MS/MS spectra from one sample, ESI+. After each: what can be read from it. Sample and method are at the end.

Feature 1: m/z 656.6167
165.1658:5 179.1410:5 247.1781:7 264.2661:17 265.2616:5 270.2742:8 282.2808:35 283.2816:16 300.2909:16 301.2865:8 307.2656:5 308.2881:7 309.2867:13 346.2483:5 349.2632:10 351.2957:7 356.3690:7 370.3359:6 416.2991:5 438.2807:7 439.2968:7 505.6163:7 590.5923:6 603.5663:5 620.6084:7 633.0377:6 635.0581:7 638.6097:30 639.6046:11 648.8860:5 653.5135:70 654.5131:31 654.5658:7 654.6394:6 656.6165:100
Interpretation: Tentative composition C40H82NO5+. Elutes at 820 s.

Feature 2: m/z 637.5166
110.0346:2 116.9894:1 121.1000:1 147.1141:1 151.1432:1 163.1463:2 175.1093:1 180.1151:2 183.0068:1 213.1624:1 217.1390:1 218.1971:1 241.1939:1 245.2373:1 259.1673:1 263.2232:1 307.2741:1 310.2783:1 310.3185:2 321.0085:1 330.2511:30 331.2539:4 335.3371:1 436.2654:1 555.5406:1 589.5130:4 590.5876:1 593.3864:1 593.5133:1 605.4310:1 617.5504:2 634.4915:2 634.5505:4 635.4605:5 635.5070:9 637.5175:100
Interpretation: Tentative composition C40H70NaO4+. This ion alone may not settle the call. Confidence 0.66. Elutes at 821 s.
Peak assignments: 175.1093 C10H16NaO+; 213.1624 C16H21+; 241.1939 C18H25+; 637.5175 precursor

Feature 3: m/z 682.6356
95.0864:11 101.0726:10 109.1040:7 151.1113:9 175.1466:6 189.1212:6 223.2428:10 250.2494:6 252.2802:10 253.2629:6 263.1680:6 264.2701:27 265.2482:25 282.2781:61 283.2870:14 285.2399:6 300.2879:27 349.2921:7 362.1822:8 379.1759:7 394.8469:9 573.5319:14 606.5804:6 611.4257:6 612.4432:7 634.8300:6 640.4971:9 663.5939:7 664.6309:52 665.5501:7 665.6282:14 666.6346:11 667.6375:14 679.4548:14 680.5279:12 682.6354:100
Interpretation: Likely the lipid Cer 42:1;O4 (C42H83NO5, [M+H]+). Elutes at 824 s.

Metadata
Sample origin: Mus musculus
Acquired on: maXis
Preparation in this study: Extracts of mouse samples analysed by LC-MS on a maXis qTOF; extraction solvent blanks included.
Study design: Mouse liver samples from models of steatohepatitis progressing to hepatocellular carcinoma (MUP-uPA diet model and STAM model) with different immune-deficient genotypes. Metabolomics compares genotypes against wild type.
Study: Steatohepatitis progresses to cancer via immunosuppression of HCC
